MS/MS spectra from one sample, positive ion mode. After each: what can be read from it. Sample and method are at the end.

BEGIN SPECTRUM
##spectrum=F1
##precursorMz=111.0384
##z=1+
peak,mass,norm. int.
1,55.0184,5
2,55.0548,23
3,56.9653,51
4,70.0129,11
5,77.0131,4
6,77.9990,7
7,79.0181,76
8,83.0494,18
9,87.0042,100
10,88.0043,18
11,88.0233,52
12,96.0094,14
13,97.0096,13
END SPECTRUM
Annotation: Formula: undetermined. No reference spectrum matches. Eluted at 47 s.

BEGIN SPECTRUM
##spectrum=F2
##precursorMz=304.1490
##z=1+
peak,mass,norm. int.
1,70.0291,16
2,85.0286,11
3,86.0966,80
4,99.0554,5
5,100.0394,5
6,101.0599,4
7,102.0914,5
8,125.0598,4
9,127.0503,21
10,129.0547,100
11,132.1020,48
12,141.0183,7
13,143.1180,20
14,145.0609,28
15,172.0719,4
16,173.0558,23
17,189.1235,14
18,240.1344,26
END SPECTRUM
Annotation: Ion C12H22N3O6+, likely [M+H]+ of C12H21N3O6; structure open. This scan alone may not settle the call. Eluted at 47 s.

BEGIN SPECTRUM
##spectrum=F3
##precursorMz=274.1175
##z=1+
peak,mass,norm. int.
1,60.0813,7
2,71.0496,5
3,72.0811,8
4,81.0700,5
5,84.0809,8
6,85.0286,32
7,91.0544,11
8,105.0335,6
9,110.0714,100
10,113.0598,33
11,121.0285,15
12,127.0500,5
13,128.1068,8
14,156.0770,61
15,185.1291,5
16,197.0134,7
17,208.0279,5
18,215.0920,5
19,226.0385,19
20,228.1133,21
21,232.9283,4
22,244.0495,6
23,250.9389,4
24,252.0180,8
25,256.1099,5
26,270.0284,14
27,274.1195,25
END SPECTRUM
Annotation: Mass differences fit CH2O2 to 228.1133. [M+H]+ of C14H15N3O3; best candidate, uncertain: O=C(Cc1ccccc1)NC(Cc1cnc[nH]1)C(=O)O. Class: Carboxylic acids and derivatives. Eluted at 47 s.
Possible structures for C14H15N3O3 [M+H]+ (probability): O=C(Cc1ccccc1)NC(Cc1cnc[nH]1)C(=O)O (0.60); none of these (0.40)

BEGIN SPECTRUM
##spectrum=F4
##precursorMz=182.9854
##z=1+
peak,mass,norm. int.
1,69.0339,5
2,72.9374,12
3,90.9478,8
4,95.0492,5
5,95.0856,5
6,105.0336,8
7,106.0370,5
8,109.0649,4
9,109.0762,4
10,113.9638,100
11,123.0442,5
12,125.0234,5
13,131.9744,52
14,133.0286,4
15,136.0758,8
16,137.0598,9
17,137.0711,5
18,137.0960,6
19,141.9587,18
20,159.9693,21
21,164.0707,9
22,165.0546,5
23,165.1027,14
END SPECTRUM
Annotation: Probably not a sample metabolite as such: iron adduct ion, FeC5H7N2O2+. This scan alone may not settle the call. Eluted at 48 s.

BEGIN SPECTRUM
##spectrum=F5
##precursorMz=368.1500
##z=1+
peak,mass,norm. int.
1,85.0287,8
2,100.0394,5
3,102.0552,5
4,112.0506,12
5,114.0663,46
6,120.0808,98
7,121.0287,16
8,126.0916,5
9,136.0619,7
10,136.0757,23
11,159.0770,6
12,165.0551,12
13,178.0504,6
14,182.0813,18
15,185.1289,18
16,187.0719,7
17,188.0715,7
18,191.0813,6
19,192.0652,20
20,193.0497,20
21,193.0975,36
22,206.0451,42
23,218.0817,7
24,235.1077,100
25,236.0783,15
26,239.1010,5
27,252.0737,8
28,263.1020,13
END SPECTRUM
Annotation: Fragments with one fitting formula: 120.0808 C8H10N+, 114.0663 C4H8N3O+, 112.0506 C4H6N3O+, 102.0552 C4H8NO2+, 85.0287 C4H5O2+. Often a marker: 120.0808 (phenylalanine immonium); isomers are possible. Formula: undetermined. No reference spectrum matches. Eluted at 48 s.

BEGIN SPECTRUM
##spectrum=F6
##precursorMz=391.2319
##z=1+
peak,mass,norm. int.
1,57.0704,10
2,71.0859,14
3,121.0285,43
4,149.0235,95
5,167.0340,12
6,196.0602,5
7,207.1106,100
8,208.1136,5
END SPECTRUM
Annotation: Best ion formula, uncertain: C18H32N4NaO4+. Eluted at 49 s.

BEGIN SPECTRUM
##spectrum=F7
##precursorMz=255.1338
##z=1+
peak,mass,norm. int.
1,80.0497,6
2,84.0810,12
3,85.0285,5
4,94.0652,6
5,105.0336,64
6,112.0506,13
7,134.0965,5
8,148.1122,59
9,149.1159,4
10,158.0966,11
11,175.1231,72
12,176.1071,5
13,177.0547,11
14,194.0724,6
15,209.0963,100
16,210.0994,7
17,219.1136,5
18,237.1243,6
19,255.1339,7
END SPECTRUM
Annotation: Ion C12H19N2O4+, likely [M+H]+ of C12H18N2O4; structure open. Eluted at 49 s.
Possible structures for C12H18N2O4 [M+H]+ (probability): pyrraline, NC(CCCCn1c(C=O)ccc1CO)C(=O)O (0.24); none of these (0.76)

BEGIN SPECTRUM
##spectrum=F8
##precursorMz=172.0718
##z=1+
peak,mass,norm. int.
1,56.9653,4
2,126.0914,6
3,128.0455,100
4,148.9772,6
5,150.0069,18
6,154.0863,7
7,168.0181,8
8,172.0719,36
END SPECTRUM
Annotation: [M+H]+ of C6H9N3O3; best candidate, uncertain: Metronidazole, Cc1ncc([N+](=O)[O-])n1CCO. Eluted at 50 s.
Possible structures for C6H9N3O3 [M+H]+ (probability): Metronidazole, Cc1ncc([N+](=O)[O-])n1CCO (0.53); none of these (0.47)

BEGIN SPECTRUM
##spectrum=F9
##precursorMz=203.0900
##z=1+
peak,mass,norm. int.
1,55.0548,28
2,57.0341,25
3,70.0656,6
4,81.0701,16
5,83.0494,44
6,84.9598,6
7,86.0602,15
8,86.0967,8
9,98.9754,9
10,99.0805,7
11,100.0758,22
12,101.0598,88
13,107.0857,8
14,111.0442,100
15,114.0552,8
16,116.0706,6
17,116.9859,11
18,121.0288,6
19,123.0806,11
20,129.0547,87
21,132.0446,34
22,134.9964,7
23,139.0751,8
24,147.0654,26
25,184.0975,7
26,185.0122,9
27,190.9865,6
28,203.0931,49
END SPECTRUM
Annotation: Best ion formula, uncertain: C9H15O5+. Eluted at 50 s.

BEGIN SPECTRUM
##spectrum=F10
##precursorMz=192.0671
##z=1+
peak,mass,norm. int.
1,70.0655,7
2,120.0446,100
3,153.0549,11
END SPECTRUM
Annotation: Fragments with one fitting formula: 70.0655 C4H8N+. Formula: undetermined. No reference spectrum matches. Eluted at 51 s.

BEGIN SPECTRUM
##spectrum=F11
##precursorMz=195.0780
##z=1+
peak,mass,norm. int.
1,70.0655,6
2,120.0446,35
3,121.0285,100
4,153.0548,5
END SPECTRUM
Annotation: [M+H]+ of C9H10N2O3; best candidate, uncertain: 4-Aminohippuric acid, Nc1ccc(C(=O)NCC(=O)O)cc1. Eluted at 51 s.
Possible structures for C9H10N2O3 [M+H]+ (probability): 4-Aminohippuric acid, Nc1ccc(C(=O)NCC(=O)O)cc1 (0.58); none of these (0.42)

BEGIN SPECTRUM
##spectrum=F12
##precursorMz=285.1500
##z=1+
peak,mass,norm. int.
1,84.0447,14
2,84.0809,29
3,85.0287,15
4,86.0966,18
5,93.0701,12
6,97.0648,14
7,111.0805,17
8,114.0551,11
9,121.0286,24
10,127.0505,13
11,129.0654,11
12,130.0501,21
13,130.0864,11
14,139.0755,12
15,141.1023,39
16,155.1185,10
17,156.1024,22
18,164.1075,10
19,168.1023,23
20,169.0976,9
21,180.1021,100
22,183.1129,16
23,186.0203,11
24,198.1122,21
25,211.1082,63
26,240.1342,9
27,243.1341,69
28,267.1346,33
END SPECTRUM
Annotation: Fragments with one fitting formula: 93.0701 C7H9+, 86.0966 C5H12N+, 85.0287 C4H5O2+, 84.0809 C5H10N+, 84.0447 C4H6NO+. Often a marker: 86.0966 (leucine or isoleucine immonium), 84.0809 (lysine or pipecolate immonium); isomers are possible. Formula: undetermined. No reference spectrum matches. Eluted at 51 s.

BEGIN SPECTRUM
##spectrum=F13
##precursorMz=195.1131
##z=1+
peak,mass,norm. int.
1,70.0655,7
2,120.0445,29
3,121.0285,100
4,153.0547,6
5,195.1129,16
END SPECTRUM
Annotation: Ion C10H15N2O2+, likely [M+H]+ of C10H14N2O2; structure open. Eluted at 52 s.
Possible structures for C10H14N2O2 [M+H]+ (probability): N-(3-aminopropyl)-4-hydroxybenzamide, NCCCNC(=O)c1ccc(O)cc1 (0.09); 4-amino-N-(3-hydroxypropyl)benzamide, Nc1ccc(C(=O)NCCCO)cc1 (0.04); none of these (0.87)

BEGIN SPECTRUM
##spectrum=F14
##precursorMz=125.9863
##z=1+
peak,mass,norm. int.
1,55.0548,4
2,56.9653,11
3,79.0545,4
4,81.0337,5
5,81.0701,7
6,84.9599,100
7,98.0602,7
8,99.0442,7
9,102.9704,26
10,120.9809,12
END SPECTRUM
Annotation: Probably not a sample metabolite as such: calcium adduct ion, CaC3H4NO2+. Eluted at 52 s.

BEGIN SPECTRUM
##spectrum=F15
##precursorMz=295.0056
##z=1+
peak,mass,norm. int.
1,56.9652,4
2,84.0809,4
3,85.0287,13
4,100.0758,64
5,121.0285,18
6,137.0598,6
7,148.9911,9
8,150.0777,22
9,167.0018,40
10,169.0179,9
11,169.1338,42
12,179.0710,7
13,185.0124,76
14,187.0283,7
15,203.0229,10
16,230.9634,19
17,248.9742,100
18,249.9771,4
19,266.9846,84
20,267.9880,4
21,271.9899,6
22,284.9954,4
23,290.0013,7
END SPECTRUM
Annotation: Fragments with one fitting formula: 85.0287 C4H5O2+. Formula: undetermined. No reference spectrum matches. Eluted at 53 s.

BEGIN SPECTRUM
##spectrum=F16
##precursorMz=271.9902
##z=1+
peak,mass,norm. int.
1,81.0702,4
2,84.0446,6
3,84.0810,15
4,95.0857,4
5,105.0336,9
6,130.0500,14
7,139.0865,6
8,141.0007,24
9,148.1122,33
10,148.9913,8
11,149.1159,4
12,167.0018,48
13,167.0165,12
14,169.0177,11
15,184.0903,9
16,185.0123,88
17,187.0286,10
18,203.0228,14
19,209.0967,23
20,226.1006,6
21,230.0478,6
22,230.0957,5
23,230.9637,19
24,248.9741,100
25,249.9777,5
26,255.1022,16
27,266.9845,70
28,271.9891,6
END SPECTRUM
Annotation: Likely metal adduct ion. Eluted at 53 s.

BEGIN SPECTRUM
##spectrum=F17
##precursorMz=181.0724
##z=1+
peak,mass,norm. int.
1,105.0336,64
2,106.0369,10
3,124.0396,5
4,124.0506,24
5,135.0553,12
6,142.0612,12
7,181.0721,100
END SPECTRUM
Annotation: Ion formula C7H9N4O2+; adduct and structure open. Eluted at 54 s.

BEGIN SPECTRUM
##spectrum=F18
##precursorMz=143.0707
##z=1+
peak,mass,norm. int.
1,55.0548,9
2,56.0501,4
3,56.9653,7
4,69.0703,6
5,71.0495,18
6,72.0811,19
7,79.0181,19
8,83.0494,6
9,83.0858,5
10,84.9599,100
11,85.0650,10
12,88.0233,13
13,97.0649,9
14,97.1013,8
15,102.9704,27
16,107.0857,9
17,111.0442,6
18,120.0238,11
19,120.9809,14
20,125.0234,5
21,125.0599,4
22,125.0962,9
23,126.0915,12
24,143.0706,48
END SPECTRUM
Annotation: Ion formula C7H11O3+; adduct and structure open. This ion alone may not settle the call. Some main peaks are unassigned, so the spectrum may be mixed. Eluted at 55 s.

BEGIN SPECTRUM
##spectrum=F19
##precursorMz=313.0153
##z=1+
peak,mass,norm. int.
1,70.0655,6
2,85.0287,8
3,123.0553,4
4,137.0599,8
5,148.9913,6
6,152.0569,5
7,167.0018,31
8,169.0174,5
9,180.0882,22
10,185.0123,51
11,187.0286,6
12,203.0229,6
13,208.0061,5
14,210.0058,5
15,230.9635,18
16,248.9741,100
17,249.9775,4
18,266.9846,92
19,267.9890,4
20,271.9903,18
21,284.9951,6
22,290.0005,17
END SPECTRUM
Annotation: Likely metal adduct ion. Eluted at 56 s.

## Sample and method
Source: Homo sapiens
Mass spectrometer: Q Exactive
Clinical group: healthy
Material: urine
Extract: methanol
Method: C18 positive ESI, Q Exactive
Project: Amerindians UrbanizationGradient
